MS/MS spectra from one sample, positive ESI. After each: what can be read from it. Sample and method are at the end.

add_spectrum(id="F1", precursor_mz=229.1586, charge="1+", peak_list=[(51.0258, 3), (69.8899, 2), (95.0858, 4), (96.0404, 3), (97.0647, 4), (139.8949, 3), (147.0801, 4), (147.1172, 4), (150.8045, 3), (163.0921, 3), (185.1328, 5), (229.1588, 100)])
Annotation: Best ion formula, uncertain: C16H21O+. RT = 6.0 min.
Chance of each structure for C16H20O [M+H]+: CC12CCC(C1)C1(C)Oc3ccccc3C21C: 12% | something else: 88%
Peak assignments: m/z 95.0858 C7H11+ | m/z 97.0647 C6H9O+ | m/z 147.0801 C10H11O+ (loss of C6H10) | m/z 147.1172 C11H15+ (loss of C5H6O) | m/z 185.1328 C14H17+ (loss of C2H4O) | m/z 229.1588 precursor

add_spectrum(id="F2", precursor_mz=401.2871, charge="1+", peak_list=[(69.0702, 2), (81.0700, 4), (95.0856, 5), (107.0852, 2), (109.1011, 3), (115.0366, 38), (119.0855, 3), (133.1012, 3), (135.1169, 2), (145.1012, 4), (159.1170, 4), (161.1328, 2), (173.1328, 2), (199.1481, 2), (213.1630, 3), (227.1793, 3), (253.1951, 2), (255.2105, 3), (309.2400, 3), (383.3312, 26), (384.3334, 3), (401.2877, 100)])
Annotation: Likely formula C20H42O6 ([M+Na]+, ion C20H42NaO6+). A better scan would help confirm this. RT = 6.0 min.
Peak assignments: m/z 69.0702 C5H9+ | m/z 81.0700 C6H9+ | m/z 95.0856 C7H11+ | m/z 107.0852 C8H11+ | m/z 109.1011 C8H13+ | m/z 115.0366 C3H8NaO3+ | m/z 119.0855 C9H11+ | m/z 133.1012 C10H13+ | m/z 135.1169 C10H15+ | m/z 145.1012 C11H13+ | m/z 159.1170 C12H15+ | m/z 161.1328 C12H17+ | m/z 173.1328 C13H17+ | m/z 199.1481 C15H19+ | m/z 213.1630 C16H21+ | m/z 309.2400 C17H34NaO3+ (loss of C3H8O3) | m/z 401.2877 precursor

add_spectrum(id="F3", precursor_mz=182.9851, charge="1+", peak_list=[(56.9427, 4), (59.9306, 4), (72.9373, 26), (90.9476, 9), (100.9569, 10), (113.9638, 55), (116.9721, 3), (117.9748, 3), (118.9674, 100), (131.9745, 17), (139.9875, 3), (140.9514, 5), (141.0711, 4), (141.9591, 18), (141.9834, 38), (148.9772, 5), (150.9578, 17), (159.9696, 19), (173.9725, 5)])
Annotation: Reads as inorganic or metal-containing ion. RT = 6.0 min

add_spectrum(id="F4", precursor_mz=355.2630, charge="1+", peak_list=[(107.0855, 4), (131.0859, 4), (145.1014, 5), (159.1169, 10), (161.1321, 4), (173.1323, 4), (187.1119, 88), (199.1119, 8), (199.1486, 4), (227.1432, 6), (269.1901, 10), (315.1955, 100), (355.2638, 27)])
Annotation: Likely formula C24H38O4 ([M+H-2H2O]+, ion C24H35O2+). A better scan would help confirm this. RT = 6.1 min.
Peak assignments: m/z 131.0859 C10H11+ | m/z 145.1014 C11H13+ | m/z 159.1169 C12H15+ | m/z 187.1119 C13H15O+ | m/z 199.1119 C14H15O+ | m/z 227.1432 C16H19O+ | m/z 269.1901 C19H25O+ (loss of C5H10O) | m/z 355.2638 precursor

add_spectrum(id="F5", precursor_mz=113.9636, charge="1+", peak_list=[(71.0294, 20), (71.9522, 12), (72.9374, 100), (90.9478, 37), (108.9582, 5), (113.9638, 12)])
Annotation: Likely iron adduct ion: FeC2H4NO+. RT = 6.1 min

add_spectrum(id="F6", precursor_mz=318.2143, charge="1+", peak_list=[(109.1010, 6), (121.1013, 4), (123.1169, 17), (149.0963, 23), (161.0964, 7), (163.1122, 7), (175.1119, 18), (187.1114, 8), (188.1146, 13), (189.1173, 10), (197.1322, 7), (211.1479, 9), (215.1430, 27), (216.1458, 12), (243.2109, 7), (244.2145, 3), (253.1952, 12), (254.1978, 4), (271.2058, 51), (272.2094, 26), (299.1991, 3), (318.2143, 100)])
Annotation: Likely formula C20H28O3 ([M+H]+, ion C20H29O3+). What was isolated is the M+1 isotope of that ion. RT = 6.1 min

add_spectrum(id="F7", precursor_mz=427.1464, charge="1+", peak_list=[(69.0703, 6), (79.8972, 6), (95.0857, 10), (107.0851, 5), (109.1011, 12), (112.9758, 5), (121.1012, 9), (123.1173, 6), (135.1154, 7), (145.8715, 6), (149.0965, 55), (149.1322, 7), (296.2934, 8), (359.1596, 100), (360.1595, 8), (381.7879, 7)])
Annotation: Tentative formulas, best first: C20H24N2NaO7+ (67% of fragment height). Small ions: 149.1322 C11H17+, 149.0965 C10H13O+, 123.1173 C9H15+, 121.1012 C9H13+, 109.1011 C8H13+, 107.0851 C8H11+, 95.0857 C7H11+, 69.0703 C5H9+. RT = 6.1 min

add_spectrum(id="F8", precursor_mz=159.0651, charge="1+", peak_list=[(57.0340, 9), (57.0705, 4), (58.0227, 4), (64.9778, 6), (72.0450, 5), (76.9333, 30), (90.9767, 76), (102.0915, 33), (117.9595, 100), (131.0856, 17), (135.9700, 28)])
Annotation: Reads as inorganic or metal-containing ion. RT = 6.1 min

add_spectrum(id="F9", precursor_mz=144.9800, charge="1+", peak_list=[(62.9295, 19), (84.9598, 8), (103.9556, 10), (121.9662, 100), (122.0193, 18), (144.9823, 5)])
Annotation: Reads as inorganic or metal-containing ion. RT = 6.1 min

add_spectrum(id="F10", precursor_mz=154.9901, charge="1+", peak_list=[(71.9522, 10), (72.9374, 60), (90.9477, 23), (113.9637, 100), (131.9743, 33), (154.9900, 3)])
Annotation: Reads as inorganic or metal-containing ion. RT = 6.1 min

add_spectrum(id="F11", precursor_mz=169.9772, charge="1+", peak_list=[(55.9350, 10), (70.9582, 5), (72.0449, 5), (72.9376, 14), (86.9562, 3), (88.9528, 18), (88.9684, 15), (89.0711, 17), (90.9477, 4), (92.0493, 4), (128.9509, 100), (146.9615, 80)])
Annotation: Reads as inorganic or metal-containing ion. RT = 6.1 min

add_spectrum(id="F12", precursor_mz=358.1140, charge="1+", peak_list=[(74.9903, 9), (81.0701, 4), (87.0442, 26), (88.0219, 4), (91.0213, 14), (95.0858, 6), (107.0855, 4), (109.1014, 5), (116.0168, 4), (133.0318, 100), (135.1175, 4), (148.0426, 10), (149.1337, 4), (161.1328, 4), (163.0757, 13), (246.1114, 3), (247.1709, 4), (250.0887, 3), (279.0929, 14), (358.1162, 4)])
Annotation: Best ion formula, uncertain: C16H24NO4S2+. RT = 6.1 min.
Peak assignments: m/z 74.9903 C2H3OS+ | m/z 81.0701 C6H9+ | m/z 87.0442 C4H7O2+ | m/z 91.0213 C3H7OS+ | m/z 95.0858 C7H11+ | m/z 107.0855 C8H11+ | m/z 109.1014 C8H13+ | m/z 116.0168 C4H6NOS+ | m/z 133.0318 C5H9O2S+ | m/z 148.0426 C5H10NO2S+ | m/z 163.0757 C10H11O2+ | m/z 279.0929 C14H17NO3S+• | m/z 358.1162 precursor

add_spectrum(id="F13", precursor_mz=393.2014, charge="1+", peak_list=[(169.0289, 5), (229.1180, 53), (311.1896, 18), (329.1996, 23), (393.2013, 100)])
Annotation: Best ion formula, uncertain: C20H29N2O6+. A better scan would help confirm this. RT = 6.2 min.
Peak assignments: m/z 229.1180 C10H17N2O4+ | m/z 393.2013 precursor

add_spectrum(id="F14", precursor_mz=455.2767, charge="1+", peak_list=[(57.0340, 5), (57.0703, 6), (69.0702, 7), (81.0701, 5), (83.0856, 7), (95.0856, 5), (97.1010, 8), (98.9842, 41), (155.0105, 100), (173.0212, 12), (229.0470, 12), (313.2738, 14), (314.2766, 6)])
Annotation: Tentatively the lipid LPG O-15:1 (C21H43O8P, [M+H]+). RT = 6.2 min.
Peak assignments: m/z 57.0340 C3H5O+ | m/z 57.0703 C4H9+ | m/z 69.0702 C5H9+ | m/z 81.0701 C6H9+ | m/z 83.0856 C6H11+ | m/z 95.0856 C7H11+ | m/z 97.1010 C7H13+ | m/z 98.9842 H4O4P+ | m/z 155.0105 C3H8O5P+ | m/z 173.0212 C3H10O6P+ | m/z 229.0470 C6H14O7P+ | m/z 313.2738 C19H37O3+

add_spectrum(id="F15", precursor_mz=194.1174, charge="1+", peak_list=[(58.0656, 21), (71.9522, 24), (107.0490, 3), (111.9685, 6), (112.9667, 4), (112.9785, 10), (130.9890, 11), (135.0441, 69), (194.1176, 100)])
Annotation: Likely formula C11H16NO2 ([M]+, ion C11H16NO2+). RT = 6.2 min.
Chance of each structure for C11H16NO2 [M]+: (4-carboxyphenyl)methyl-trimethylazanium, C[N+](C)(C)Cc1ccc(C(=O)O)cc1: 48% | (3-carboxyphenyl)methyl-trimethylazanium, C[N+](C)(C)Cc1cccc(C(=O)O)c1: 3% | something else: 49%
Peak assignments: m/z 58.0656 C3H8N+ | m/z 107.0490 C7H7O+ (loss of C4H9NO) | m/z 135.0441 C8H7O2+ (loss of C3H9N) | m/z 194.1176 precursor

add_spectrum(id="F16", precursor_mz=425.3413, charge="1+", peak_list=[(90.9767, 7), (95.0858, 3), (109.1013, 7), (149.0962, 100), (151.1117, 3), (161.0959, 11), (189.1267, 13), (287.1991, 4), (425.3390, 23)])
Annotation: Likely formula C29H44O2 ([M+H]+, ion C29H45O2+). Likely class: Prenol lipids. RT = 6.2 min.
Chance of each structure for C29H44O2 [M+H]+: alpha-Tocotrienol, CC(C)=CCCC(C)=CCCC(C)=CCCC1(C)CCc2c(C)c(O)c(C)c(C)c2O1: 50% | CC(=CCCC(C)=CCCC(C)=CCCC1(C)CCc2c(C)cc(C)c(C)c2O1)CO (in silico): 4% | something else: 46%
Peak assignments: m/z 109.1013 C8H13+ | m/z 149.0962 C10H13O+ | m/z 161.0959 C11H13O+ | m/z 189.1267 C13H17O+ | m/z 425.3390 precursor

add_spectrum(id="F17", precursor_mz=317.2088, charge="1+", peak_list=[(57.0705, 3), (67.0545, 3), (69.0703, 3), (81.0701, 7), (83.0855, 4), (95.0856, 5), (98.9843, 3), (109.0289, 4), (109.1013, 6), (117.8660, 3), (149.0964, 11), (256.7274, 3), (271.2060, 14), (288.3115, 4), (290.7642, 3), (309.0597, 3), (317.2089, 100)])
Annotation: Composition C18H30NaO3+; not identified further. Likely class: Fatty Acyls. This ion alone may not settle the call. RT = 6.2 min.
Peak assignments: m/z 57.0705 C4H9+ | m/z 67.0545 C5H7+ | m/z 69.0703 C5H9+ | m/z 81.0701 C6H9+ | m/z 83.0855 C6H11+ | m/z 95.0856 C7H11+ | m/z 109.0289 C6H5O2+ | m/z 109.1013 C8H13+ | m/z 149.0964 C10H13O+ | m/z 317.2089 precursor

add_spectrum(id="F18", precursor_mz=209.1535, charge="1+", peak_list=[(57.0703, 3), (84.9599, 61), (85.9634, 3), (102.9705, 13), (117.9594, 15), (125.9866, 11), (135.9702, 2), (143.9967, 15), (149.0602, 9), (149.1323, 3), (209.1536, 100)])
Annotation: Composition C13H21O2+; not identified further. A better scan would help confirm this. Much of the strong signal is not assigned to this ion. RT = 6.3 min

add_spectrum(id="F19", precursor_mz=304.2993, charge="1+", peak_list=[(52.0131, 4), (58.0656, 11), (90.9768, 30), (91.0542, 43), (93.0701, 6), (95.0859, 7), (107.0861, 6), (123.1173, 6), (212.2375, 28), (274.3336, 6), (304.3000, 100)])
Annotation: [M]+ of C21H38N; probably Benzododecinium, CCCCCCCCCCCC[N+](C)(C)Cc1ccccc1 or a near isomer. Likely class: Benzene and substituted derivatives. RT = 6.3 min.
Chance of each structure for C21H38N [M]+: Benzododecinium, CCCCCCCCCCCC[N+](C)(C)Cc1ccccc1: 76% | something else: 24%
Peak assignments: m/z 58.0656 C3H8N+ | m/z 91.0542 C7H7+ | m/z 93.0701 C7H9+ | m/z 95.0859 C7H11+ | m/z 107.0861 C8H11+ | m/z 123.1173 C9H15+ | m/z 212.2375 C14H30N+ (loss of C7H8) | m/z 304.3000 precursor

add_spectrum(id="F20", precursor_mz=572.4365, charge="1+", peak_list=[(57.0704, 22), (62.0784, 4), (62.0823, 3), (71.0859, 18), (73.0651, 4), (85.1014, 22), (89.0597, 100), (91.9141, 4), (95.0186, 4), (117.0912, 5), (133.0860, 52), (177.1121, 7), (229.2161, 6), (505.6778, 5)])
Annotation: [M+NH4]+ of C28H58O10; a weak lead is CCCCCCCCCCOCCOCCOCCOCCOCCOCCOCCOCCOCCO or something close to it. Likely class: Organooxygen compounds. RT = 6.3 min.
Chance of each structure for C28H58O10 [M+NH4]+: CCCCCCCCCCOCCOCCOCCOCCOCCOCCOCCOCCOCCO: 53% | CC(C)CCCCCCCOCCOCCOCCOCCOCCOCCOCCOCCOCCO: 4% | something else: 43%
Peak assignments: m/z 57.0704 C4H9+ | m/z 71.0859 C5H11+ | m/z 85.1014 C6H13+ | m/z 89.0597 C4H9O2+ | m/z 117.0912 C6H13O2+ | m/z 133.0860 C6H13O3+ | m/z 177.1121 C8H17O4+ | m/z 229.2161 C14H29O2+

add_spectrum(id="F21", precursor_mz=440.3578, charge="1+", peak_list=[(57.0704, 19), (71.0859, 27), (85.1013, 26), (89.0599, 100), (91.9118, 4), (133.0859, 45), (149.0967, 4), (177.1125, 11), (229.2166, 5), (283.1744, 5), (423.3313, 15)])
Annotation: [M+NH4]+ of C22H46O7; a weak lead is CCCCCCCCCCOCCOCCOCCOCCOCCOCCO or something close to it. Likely class: Organooxygen compounds. RT = 6.3 min.
Chance of each structure for C22H46O7 [M+NH4]+: CCCCCCCCCCOCCOCCOCCOCCOCCOCCO: 63% | CC(C)CCCCCCCOCCOCCOCCOCCOCCOCCO: 6% | something else: 31%
Peak assignments: m/z 57.0704 C4H9+ | m/z 71.0859 C5H11+ | m/z 85.1013 C6H13+ | m/z 89.0599 C4H9O2+ | m/z 133.0859 C6H13O3+ | m/z 177.1125 C8H17O4+ | m/z 229.2166 C14H29O2+ | m/z 283.1744 C12H27O7+ | m/z 423.3313 C22H47O7+ (loss of NH3)

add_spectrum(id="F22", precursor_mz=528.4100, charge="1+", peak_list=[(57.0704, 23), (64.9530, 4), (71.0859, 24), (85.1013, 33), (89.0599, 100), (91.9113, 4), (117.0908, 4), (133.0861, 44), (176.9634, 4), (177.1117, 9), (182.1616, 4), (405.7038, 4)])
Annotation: [M+NH4]+ of C26H54O9; a weak lead is CCCCCCCCCCOCCOCCOCCOCCOCCOCCOCCOCCO or something close to it. Likely class: Organooxygen compounds. RT = 6.3 min.
Chance of each structure for C26H54O9 [M+NH4]+: CCCCCCCCCCOCCOCCOCCOCCOCCOCCOCCOCCO: 70% | something else: 30%
Peak assignments: m/z 57.0704 C4H9+ | m/z 71.0859 C5H11+ | m/z 85.1013 C6H13+ | m/z 89.0599 C4H9O2+ | m/z 117.0908 C6H13O2+ | m/z 133.0861 C6H13O3+ | m/z 177.1117 C8H17O4+

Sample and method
Organism: Rattus norvegicus
Instrument: Q Exactive
Preparation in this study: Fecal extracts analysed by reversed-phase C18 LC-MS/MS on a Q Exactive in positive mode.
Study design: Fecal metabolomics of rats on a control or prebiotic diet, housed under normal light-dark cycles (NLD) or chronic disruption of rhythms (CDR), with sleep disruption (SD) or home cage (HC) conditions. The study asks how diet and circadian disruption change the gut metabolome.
Treatment: prebiotic diet
Material: feces
Setting: normal light-dark cycle
Data set: ONR Primary - Rat - fecal
Keywords: ONR, Stool, metabolomics, sleep, GNPS
